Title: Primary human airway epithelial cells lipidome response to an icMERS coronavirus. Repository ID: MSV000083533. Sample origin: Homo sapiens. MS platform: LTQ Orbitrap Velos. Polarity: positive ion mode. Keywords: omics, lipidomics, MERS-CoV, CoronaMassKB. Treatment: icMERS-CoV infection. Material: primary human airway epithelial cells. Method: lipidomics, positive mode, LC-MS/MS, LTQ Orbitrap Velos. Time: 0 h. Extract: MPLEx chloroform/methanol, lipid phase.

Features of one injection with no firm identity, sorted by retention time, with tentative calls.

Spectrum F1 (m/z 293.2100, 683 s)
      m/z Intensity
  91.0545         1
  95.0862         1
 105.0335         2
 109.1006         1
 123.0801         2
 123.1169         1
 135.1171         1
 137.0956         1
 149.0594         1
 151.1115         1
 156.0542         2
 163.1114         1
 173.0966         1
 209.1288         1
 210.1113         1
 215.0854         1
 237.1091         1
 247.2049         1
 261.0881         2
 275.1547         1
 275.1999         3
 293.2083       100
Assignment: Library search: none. No confident formula. Mass differences fit H2O to 275.1999, CH2O2 to 247.2049. Small ions: 135.1171 C10H15+, 123.1169 C9H15+, 109.1006 C8H13+, 95.0862 C7H11+, 91.0545 C7H7+.

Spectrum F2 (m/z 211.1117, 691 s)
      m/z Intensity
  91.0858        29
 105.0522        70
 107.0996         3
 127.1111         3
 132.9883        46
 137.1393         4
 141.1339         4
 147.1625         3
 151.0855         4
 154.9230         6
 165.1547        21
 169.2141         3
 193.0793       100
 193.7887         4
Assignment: Composition C15H15O+; not identified further. This scan alone may not settle the call. Much of the strong signal is not assigned to this ion.

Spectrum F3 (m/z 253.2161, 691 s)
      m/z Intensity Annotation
  91.0544         8   C7H7+
  95.0855        31  C7H11+
  97.1011        18  C7H13+
 105.0334        32
 109.1011        27  C8H13+
 111.1165         8  C8H15+
 121.1010        26  C9H13+
 123.1165        20  C9H15+
 131.0852         8 C10H11+
 133.0645        47
 133.1010        11 C10H13+
 135.1166        17 C10H15+
 137.1322         9 C10H17+
 147.1167        13
 161.1322        10
 165.1275         9 C11H17O+ (C5H12O lost)
 197.1169        32
 217.1947        30 C16H25+ (2 H2O lost)
 235.1116        14
 235.1691        11
 235.2048        21 C16H27O+ (H2O lost)
 253.2147       100 precursor
Assignment: Composition C16H29O2+; not identified further. Estimated probability 0.95.

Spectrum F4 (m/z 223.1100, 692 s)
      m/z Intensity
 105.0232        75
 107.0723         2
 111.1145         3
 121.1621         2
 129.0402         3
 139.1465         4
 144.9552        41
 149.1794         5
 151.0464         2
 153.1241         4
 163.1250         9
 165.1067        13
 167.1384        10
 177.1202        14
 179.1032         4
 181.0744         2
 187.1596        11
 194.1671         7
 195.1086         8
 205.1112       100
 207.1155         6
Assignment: Tentative composition C16H15O+. This scan alone may not settle the call. Much of the strong signal is not assigned to this ion.

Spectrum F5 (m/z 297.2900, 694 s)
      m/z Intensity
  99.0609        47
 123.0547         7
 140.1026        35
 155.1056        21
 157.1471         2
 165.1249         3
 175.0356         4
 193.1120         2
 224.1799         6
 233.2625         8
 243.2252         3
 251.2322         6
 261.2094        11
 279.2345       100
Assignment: Composition C18H37N2O+; not identified further. This scan alone may not settle the call. Much of the strong signal is not assigned to this ion.

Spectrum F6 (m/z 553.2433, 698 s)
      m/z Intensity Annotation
  98.9962         4
 102.0913        42 C5H12NO+
 134.1771         5
 144.1380       100 C8H18NO+
 158.1559         5
 185.9757         5
 187.0672         4
 219.9764         5
 263.1491         4 C13H19N4O2+
 298.0308         4
 311.1257         7
 323.1080         5 C23H15O2+
 366.3243         4
 369.1824        10
 385.0592        10
 403.0715         8
 423.8090         4
 427.8102         5
 430.1400         5 C24H20N3O5+
 439.1263        11 C26H19N2O5+
 469.9734         5
 495.1887        37 C30H27N2O5+ (C2H6N2 lost)
Assignment: Tentative composition C32H33N4O5+. Estimated probability 0.62.

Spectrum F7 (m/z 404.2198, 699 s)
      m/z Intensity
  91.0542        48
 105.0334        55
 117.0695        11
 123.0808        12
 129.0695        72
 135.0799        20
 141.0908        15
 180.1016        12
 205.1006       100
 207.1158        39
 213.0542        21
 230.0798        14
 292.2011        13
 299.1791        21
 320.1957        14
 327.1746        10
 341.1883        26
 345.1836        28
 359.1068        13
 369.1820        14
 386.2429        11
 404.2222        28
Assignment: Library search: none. Ranked ion formulas (unconfirmed): C26H30NO3+, score 0.16. Mass differences fit H2O + NH3 to 369.1820. Small ions: 129.0695 C10H9+, 123.0808 C8H11O+, 117.0695 C9H9+, 91.0542 C7H7+.

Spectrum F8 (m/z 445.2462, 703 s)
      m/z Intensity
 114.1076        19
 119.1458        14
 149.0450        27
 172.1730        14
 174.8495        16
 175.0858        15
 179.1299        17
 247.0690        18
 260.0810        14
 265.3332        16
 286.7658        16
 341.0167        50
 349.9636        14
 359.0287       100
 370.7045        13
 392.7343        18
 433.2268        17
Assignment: Likely siloxane background ion. This scan alone may not settle the call. Estimated probability 0.93.

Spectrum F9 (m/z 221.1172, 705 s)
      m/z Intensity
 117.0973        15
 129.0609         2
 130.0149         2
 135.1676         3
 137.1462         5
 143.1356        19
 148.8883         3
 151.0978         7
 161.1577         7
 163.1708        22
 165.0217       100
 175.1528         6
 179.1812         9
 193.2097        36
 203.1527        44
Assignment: Composition C13H17O3+; not identified further. This scan alone may not settle the call. Much of the strong signal is not assigned to this ion.

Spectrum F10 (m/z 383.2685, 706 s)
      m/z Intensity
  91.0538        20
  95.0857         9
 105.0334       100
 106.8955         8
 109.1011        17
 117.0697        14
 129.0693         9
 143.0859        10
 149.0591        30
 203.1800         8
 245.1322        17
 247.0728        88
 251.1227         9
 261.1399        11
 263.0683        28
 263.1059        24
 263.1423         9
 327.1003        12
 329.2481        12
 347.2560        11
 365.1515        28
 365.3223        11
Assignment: Tentative composition C24H35N2O2+.

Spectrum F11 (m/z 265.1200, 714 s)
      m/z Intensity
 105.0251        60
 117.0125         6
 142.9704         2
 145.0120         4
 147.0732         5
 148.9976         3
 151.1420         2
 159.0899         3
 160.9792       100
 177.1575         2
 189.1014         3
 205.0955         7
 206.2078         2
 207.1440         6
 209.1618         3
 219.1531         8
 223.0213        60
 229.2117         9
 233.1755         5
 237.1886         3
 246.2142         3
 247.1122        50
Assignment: Composition C16H18NaO2+; not identified further. This ion alone may not settle the call. Much of the strong signal is not assigned to this ion.

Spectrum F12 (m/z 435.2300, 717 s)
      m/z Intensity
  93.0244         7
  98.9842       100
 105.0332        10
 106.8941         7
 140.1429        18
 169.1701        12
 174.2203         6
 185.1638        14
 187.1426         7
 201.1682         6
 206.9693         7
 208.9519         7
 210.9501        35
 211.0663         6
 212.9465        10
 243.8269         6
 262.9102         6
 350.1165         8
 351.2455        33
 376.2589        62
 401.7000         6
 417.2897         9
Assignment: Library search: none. No confident formula. Small ions: 169.1701 C10H21N2+, 140.1429 C9H18N+.

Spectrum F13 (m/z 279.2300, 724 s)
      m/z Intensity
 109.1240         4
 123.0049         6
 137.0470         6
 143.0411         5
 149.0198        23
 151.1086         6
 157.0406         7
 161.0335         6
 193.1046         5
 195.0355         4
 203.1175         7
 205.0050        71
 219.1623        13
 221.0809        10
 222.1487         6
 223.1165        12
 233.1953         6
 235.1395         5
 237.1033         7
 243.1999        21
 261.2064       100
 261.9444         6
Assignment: Composition C18H31O2+; not identified further. This scan alone may not settle the call. Much of the strong signal is not assigned to this ion.

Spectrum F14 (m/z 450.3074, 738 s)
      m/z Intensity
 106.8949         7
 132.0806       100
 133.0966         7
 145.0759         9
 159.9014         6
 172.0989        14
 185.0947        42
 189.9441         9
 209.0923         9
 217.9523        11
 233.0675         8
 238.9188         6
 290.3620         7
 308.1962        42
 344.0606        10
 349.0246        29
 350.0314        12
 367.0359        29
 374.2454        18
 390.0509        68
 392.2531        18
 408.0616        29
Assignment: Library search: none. No confident formula. Small ions: 145.0759 C9H9N2+, 133.0966 C5H13N2O2+, 132.0806 C9H10N+.

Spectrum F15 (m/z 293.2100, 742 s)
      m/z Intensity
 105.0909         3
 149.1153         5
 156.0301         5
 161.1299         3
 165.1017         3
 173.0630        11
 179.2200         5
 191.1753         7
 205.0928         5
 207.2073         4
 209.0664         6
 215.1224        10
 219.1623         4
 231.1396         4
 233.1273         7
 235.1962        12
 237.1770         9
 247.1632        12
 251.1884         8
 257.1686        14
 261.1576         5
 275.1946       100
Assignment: Tentative composition C18H29O3+. Much of the strong signal is not assigned to this ion.
